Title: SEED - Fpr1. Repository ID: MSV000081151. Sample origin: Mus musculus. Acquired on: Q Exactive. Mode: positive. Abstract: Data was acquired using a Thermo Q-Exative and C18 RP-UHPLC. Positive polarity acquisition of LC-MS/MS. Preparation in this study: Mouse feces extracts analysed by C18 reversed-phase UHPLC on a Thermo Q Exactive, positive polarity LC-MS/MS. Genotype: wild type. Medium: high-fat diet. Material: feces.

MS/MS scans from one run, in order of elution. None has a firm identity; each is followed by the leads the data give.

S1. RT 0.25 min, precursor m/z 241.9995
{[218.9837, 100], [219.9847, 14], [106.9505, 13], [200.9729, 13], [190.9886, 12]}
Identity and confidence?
Reads as inorganic or metal-containing ion. Estimated probability 0.80.

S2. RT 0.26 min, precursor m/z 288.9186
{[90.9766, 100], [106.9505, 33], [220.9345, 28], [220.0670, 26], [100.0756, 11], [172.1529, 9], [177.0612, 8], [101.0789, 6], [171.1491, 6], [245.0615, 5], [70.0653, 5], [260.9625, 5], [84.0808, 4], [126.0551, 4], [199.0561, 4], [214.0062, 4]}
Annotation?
Reads as inorganic or metal-containing ion. This scan alone may not settle the call. Estimated probability 0.73.

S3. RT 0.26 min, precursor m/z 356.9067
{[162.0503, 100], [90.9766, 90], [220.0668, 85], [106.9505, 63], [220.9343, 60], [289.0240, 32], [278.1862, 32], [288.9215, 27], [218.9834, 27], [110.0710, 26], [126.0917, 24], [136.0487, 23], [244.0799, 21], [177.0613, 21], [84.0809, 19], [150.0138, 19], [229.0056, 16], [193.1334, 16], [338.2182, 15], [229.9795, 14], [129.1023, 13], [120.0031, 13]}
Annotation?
Reads as inorganic or metal-containing ion. This scan alone may not settle the call. Estimated probability 0.54.

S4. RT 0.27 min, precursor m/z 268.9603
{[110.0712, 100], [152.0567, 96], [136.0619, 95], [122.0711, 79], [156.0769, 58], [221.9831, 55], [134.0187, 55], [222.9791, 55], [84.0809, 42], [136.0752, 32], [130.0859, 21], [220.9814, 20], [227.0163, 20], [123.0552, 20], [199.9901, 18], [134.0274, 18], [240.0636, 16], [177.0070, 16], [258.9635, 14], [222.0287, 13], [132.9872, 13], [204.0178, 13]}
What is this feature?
No formula scored well. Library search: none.

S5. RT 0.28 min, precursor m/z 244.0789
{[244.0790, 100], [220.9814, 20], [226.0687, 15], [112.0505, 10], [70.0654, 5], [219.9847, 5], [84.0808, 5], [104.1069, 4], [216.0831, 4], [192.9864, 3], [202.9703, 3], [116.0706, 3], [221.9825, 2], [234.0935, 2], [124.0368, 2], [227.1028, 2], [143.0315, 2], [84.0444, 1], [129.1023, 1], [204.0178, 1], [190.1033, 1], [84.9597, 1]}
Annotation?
Composition C8H15NNaO6+; not identified further. This scan alone may not settle the call.

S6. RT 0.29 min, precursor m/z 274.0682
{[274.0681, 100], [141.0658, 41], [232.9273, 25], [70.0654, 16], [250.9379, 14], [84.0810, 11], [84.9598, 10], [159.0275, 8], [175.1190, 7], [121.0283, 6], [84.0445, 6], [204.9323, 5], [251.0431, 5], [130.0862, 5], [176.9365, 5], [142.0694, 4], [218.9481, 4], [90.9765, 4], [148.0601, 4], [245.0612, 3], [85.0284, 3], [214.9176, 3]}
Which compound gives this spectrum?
Composition C9H17KNO6+; not identified further. Another ion of the same compound would help confirm this.

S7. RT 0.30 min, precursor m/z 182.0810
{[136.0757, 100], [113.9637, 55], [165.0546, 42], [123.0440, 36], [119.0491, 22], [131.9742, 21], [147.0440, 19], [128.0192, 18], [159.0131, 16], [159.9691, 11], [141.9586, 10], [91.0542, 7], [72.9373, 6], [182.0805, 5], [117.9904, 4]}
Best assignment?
Likely Tyrosine, NC(Cc1ccc(O)cc1)C(=O)O (C9H11NO3, [M+H]+). Estimated probability 0.76.
Ranked candidates for C9H11NO3 [M+H]+: 76% Tyrosine, NC(Cc1ccc(O)cc1)C(=O)O | 24% other
Peaks: 182.0805 = C9H12NO3+ (precursor) | 165.0546 = C9H9O3+ loss of NH3 | 147.0440 = C9H7O2+ loss of H2O + NH3 | 136.0757 = C8H10NO+ tyrosine immonium | 123.0440 = C7H7O2+ loss of C2H5NO | 119.0491 = C8H7O+ loss of CH5NO2 | 91.0542 = C7H7+ benzyl/tropylium

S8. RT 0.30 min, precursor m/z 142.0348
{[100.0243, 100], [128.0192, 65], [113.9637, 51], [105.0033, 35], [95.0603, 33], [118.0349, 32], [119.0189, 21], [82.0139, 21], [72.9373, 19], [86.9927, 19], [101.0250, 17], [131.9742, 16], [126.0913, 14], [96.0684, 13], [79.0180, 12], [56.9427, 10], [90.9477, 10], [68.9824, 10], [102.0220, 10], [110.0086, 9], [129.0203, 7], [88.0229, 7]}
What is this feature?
Likely magnesium adduct ion: MgC4H8NO3+. This scan alone may not settle the call. Estimated probability 0.69.

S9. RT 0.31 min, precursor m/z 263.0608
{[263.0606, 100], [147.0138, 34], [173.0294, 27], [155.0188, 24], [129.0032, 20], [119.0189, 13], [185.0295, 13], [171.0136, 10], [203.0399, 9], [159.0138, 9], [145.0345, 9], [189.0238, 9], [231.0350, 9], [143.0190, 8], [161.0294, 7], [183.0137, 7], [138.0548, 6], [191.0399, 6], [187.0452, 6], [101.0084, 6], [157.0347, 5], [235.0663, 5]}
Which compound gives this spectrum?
Mass differences fit CO to 235.0663, CH4O to 231.0350, C2H4O2 to 203.0399, C6H10O5 to 101.0084. No formula scored well. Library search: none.

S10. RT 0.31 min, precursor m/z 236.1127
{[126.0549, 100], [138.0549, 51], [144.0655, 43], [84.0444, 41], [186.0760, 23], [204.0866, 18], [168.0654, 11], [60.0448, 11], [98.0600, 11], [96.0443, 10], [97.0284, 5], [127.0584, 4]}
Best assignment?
Likely Methyl 2-acetamido-2-deoxy-glucopyranoside, COC1OC(CO)C(O)C(O)C1NC(C)=O or a close isomer (C9H17NO6, [M+H]+). Class: Organooxygen compounds. Estimated probability 0.84.
Ranked candidates for C9H17NO6 [M+H]+: 30% Methyl 2-acetamido-2-deoxy-glucopyranoside, COC1OC(CO)C(O)C(O)C1NC(C)=O | 4% COC1OC(CO)C(O)C(NC(C)=O)C1O | 3% COC1OC(C(O)CO)C(O)C1NC(C)=O | 63% other
Peaks: 204.0866 = C8H14NO5+ loss of CH4O | 186.0760 = C8H12NO4+ loss of CH6O2 | 168.0654 = C8H10NO3+ loss of CH8O3 | 144.0655 = C6H10NO3+ loss of C3H8O3 | 138.0549 = C7H8NO2+ loss of C2H10O4 | 126.0549 = C6H8NO2+ | 98.0600 = C5H8NO+ | 97.0284 = C5H5O2+ | 96.0443 = C5H6NO+ | 84.0444 = C4H6NO+ | 60.0448 = C2H6NO+

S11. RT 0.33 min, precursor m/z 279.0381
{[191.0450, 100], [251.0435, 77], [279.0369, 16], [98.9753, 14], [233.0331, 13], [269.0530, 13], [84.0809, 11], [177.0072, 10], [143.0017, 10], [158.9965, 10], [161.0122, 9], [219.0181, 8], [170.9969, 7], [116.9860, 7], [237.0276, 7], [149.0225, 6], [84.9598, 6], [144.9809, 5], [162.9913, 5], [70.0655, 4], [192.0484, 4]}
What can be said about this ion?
Likely calcium adduct ion: CaC8H15O8+. Estimated probability 0.55.

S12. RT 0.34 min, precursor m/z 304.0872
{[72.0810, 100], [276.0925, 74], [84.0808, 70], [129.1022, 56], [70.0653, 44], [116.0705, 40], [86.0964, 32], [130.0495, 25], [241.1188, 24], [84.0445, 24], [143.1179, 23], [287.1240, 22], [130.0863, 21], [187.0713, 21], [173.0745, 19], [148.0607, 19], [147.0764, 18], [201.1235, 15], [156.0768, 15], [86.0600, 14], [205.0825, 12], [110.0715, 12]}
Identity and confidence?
Mass differences fit CO to 276.0925. Small ions: 147.0764 C5H11N2O3+, 86.0964 C5H12N+, 86.0600 C4H8NO+, 84.0808 C5H10N+, 84.0445 C4H6NO+, 72.0810 C4H10N+, 70.0653 C4H8N+. Commonly read as 86.0964 (leucine or isoleucine immonium), 84.0808 (lysine or pipecolate immonium), 84.0445 (glutamate or glutamine fragment), though other structures fit. Candidate ion formulas, none certain: C11H19N3O3PS+ (87% of fragment height). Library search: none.

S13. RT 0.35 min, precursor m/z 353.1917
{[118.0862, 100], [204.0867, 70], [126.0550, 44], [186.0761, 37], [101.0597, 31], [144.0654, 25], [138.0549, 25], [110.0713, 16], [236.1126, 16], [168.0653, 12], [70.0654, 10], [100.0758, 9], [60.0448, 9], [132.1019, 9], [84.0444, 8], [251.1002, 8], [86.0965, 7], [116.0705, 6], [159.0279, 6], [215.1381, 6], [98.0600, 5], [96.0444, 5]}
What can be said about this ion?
Small ions: 144.0654 C6H10NO3+, 138.0549 C7H8NO2+, 132.1019 C6H14NO2+, 126.0550 C6H8NO2+, 118.0862 C5H12NO2+, 116.0705 C5H10NO2+, 110.0713 C5H8N3+, 101.0597 C5H9O2+, 100.0758 C5H10NO+, 86.0965 C5H12N+, 84.0444 C4H6NO+, 70.0654 C4H8N+, 60.0448 C2H6NO+. Commonly read as 110.0713 (histidine immonium), though other structures fit. Candidate ion formulas, none certain: C14H29N2O8+ (92% of fragment height). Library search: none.

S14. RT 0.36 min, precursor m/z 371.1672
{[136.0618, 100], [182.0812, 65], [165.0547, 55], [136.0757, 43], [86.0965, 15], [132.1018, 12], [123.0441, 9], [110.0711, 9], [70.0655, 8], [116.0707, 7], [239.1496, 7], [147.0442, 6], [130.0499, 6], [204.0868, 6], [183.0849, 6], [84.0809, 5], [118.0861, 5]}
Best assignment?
Small ions: 136.0757 C8H10NO+, 136.0618 C5H6N5+, 132.1018 C6H14NO2+, 130.0499 C5H8NO3+, 123.0441 C7H7O2+, 116.0707 C5H10NO2+, 110.0711 C5H8N3+, 86.0965 C5H12N+, 84.0809 C5H10N+, 70.0655 C4H8N+. Commonly read as 136.0757 (tyrosine immonium), 136.0618 (protonated adenine), though other structures fit. Candidate ion formulas, none certain: C14H23N6O6+ (100% of fragment height). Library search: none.

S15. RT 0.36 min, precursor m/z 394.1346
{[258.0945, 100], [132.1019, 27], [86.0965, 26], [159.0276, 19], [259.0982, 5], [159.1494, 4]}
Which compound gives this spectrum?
Small ions: 132.1019 C6H14NO2+, 86.0965 C5H12N+. Commonly read as 86.0965 (leucine or isoleucine immonium), though other structures fit. No formula scored well. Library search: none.

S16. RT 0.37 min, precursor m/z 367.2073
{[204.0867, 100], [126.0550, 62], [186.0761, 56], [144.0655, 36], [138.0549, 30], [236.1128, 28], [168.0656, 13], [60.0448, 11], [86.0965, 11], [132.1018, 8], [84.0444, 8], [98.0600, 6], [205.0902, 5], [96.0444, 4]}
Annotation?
Small ions: 144.0655 C6H10NO3+, 138.0549 C7H8NO2+, 132.1018 C6H14NO2+, 126.0550 C6H8NO2+, 98.0600 C5H8NO+, 86.0965 C5H12N+, 84.0444 C4H6NO+, 60.0448 C2H6NO+. Candidate ion formulas, none certain: C15H31N2O8+ (92% of fragment height). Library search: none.

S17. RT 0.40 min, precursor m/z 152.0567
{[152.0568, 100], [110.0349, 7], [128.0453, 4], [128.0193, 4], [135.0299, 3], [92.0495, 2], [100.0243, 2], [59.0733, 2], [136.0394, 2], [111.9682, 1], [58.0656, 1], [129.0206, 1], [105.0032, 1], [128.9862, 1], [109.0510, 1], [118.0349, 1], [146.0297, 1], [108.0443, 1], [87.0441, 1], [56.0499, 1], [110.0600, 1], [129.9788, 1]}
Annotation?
Composition C5H6N5O+; not identified further.

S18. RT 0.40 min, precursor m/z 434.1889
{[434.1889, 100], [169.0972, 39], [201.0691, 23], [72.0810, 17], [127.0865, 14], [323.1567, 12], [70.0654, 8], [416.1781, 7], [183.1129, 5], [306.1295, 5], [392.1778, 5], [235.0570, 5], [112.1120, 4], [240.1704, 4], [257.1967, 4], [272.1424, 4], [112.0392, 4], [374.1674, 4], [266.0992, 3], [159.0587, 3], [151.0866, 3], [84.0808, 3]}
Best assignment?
Likely formula C17H31N5O4S2 ([M+H]+, ion C17H32N5O4S2+). Class: Carboxylic acids and derivatives. Estimated probability 0.87.
Peaks: 434.1889 = C17H32N5O4S2+ (precursor) | 416.1781 = C17H30N5O3S2+ loss of H2O | 392.1778 = C15H30N5O3S2+ loss of C2H2O | 374.1674 = C15H28N5O2S2+ loss of C2H4O2 | 323.1567 = C12H27N4O2S2+ | 306.1295 = C12H24N3O2S2+ | 272.1424 = C12H22N3O2S+ | 266.0992 = C9H20N3O2S2+ | 257.1967 = C12H25N4O2+ | 240.1704 = C12H22N3O2+ | 183.1129 = C9H15N2O2+ | 169.0972 = C8H13N2O2+ | 159.0587 = C6H11N2OS+ | 151.0866 = C8H11N2O+ | 127.0865 = C6H11N2O+ | 112.1120 = C7H14N+ | 112.0392 = C5H6NO2+ | 84.0808 = C5H10N+ | 72.0810 = C4H10N+ | 70.0654 = C4H8N+

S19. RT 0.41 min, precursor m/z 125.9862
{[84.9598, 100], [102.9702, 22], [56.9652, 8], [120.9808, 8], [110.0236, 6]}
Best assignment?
Likely calcium adduct ion: CaC3H4NO2+. Estimated probability 0.65.

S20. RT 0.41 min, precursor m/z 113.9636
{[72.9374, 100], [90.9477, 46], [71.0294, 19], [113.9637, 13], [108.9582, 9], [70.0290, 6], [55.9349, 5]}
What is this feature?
Likely iron adduct ion: FeC2H4NO+. Estimated probability 0.97.

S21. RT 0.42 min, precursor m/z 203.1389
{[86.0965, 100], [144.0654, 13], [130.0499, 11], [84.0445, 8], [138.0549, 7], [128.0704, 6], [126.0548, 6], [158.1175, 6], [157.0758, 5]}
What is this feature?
Likely formula C9H18N2O3 ([M+H]+, ion C9H19N2O3+). Class: Carboxylic acids and derivatives. Estimated probability 0.88.
Peaks: 158.1175 = C8H16NO2+ loss of CH3NO | 144.0654 = C6H10NO3+ loss of C3H9N | 130.0499 = C5H8NO3+ loss of C4H11N | 128.0704 = C6H10NO2+ loss of C3H9NO | 126.0548 = C6H8NO2+ loss of C3H11NO | 86.0965 = C5H12N+ | 84.0445 = C4H6NO+

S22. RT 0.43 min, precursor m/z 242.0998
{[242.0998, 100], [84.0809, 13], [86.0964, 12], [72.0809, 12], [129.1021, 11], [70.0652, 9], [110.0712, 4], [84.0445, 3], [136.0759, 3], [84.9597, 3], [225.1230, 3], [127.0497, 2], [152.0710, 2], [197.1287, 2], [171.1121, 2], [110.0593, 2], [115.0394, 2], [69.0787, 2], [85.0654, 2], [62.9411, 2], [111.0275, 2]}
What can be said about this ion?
Tentatively pantothenic acid, CC(C)(CO)C(O)C(=O)NCCC(=O)O (C9H17NO5, [M+Na]+). This scan alone may not settle the call. Estimated probability 0.66.
Ranked candidates for C9H17NO5 [M+Na]+: 66% pantothenic acid, CC(C)(CO)C(O)C(=O)NCCC(=O)O | 34% other
Peaks: 242.0998 = C9H17NNaO5+ (precursor) | 152.0710 = C8H10NO2+ loss of CH7NaO3 | 136.0759 = C8H10NO+ | 115.0394 = C5H7O3+ | 110.0593 = C6H8NO+ | 86.0964 = C5H12N+ | 85.0654 = C5H9O+ | 84.0809 = C5H10N+ | 84.0445 = C4H6NO+ | 72.0809 = C4H10N+ | 70.0652 = C4H8N+
